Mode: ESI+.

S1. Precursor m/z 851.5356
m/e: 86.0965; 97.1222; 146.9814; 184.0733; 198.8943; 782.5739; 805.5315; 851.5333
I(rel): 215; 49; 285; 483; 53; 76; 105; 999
Losses from the precursor: CH2O2 to 805.5315. No formula scored well. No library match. RT = 148 s

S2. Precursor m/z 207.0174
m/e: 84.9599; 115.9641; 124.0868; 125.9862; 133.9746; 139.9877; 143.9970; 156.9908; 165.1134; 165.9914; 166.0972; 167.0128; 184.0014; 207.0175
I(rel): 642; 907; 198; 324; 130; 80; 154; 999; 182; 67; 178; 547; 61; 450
No formula scored well. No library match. RT = 182 s

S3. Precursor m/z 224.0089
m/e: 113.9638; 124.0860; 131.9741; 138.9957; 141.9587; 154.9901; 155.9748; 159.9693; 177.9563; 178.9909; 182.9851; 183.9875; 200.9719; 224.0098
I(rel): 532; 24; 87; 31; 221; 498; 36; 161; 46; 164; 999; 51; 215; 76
Reads as inorganic or metal-containing ion. RT = 153 s

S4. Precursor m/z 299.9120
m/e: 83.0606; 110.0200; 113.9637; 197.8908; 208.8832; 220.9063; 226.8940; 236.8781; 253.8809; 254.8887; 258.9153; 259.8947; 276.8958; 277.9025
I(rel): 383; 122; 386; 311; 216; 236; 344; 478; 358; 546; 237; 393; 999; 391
Reads as inorganic or metal-containing ion. RT = 211 s

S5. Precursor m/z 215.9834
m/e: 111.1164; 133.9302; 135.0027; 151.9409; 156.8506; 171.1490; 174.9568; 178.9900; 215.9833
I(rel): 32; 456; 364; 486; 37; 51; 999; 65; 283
Reads as inorganic or metal-containing ion. RT = 119 s

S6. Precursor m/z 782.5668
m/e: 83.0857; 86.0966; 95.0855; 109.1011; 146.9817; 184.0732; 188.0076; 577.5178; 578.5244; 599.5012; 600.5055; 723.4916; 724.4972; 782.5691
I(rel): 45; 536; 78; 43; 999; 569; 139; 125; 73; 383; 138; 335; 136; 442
Probably PC 34:1, C42H82NO8P, as [M+Na]+. RT = 164 s.
Assigned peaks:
  782.5691: C42H82NNaO8P+ (precursor)
  723.4916: C39H73NaO8P+ (loss of C3H9N)
  188.0076: C4H8NNaO4P+
  146.9817: C2H5NaO4P+
  109.1011: C8H13+
  95.0855: C7H11+
  86.0966: C5H12N+
  83.0857: C6H11+

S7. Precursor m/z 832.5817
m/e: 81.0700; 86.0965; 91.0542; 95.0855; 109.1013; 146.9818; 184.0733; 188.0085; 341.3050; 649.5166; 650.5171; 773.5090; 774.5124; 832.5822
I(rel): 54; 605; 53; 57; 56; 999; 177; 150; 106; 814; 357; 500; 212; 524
Ion C46H84NNaO8P+, likely [M+Na]+ of C46H84NO8P; structure open. This scan alone may not settle the call. RT = 170 s.
Assigned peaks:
  832.5822: C46H84NNaO8P+ (precursor)
  773.5090: C43H75NaO8P+ (loss of C3H9N)
  341.3050: C21H41O3+
  188.0085: C4H8NNaO4P+
  146.9818: C2H5NaO4P+
  109.1013: C8H13+
  95.0855: C7H11+
  91.0542: C7H7+
  86.0965: C5H12N+
  81.0700: C6H9+

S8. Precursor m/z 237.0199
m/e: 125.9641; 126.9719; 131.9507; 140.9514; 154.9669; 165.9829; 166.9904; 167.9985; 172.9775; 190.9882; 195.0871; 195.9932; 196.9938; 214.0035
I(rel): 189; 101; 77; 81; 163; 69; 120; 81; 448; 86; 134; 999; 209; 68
Reads as inorganic or metal-containing ion. RT = 359 s

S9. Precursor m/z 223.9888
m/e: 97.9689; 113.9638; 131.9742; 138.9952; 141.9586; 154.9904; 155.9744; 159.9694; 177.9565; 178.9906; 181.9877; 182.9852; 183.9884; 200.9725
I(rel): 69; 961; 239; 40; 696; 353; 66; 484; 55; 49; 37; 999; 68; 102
Reads as inorganic or metal-containing ion. RT = 269 s

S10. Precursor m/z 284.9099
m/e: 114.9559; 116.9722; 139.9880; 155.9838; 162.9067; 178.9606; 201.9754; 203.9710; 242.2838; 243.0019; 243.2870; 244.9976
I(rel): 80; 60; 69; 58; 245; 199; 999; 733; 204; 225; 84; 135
Reads as inorganic or metal-containing ion. RT = 354 s

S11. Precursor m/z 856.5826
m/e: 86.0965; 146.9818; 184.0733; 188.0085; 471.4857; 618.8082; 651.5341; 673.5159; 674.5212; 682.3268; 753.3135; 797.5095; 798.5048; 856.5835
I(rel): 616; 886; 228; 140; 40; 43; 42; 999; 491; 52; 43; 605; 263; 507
Ion C48H84NNaO8P+, likely [M+Na]+ of C48H84NO8P; structure open. Class: Glycerophospholipids. This scan alone may not settle the call. RT = 346 s.
Assigned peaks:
  856.5835: C48H84NNaO8P+ (precursor)
  798.5048: C44H74NNaO8P+ (loss of C4H10)
  797.5095: C45H75NaO8P+ (loss of C3H9N)
  188.0085: C4H8NNaO4P+
  146.9818: C2H5NaO4P+
  86.0965: C5H12N+

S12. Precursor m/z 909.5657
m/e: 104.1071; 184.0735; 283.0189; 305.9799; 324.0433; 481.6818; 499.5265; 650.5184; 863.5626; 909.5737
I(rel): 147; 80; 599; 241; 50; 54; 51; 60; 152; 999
Losses from the precursor: CH2O2 to 863.5626. No formula scored well. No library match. RT = 150 s

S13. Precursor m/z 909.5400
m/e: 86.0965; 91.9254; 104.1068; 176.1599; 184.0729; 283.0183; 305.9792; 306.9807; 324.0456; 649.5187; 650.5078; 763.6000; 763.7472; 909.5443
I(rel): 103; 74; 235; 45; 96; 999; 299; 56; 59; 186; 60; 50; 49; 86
No formula scored well. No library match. RT = 146 s

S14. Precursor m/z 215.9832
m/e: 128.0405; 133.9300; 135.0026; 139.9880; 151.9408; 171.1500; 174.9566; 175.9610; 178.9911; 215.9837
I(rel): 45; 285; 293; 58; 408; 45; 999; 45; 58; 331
Reads as inorganic or metal-containing ion. RT = 306 s

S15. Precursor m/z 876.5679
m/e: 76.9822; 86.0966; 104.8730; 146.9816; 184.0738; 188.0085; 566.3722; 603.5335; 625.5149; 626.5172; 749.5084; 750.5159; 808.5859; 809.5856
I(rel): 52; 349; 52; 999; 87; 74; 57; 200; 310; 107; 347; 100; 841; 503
No formula scored well. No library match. RT = 165 s

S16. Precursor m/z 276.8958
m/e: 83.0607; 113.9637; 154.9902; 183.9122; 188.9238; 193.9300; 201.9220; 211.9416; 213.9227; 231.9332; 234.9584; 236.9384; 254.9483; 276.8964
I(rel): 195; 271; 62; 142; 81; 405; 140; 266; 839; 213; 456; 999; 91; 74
Reads as inorganic or metal-containing ion. RT = 219 s

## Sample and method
Instrument: Q Exactive
Study design: Rat plasma and urine were profiled by untargeted LC-MS/MS to study gut microbiome metabolites that are cleared by renal organic anion transporters. The runs include plasma and urine samples from rats, blanks, standard mixes, resuspension solvent and wash runs.
Method: C18 RP-UHPLC, Q Exactive, positive mode
Run type: blank
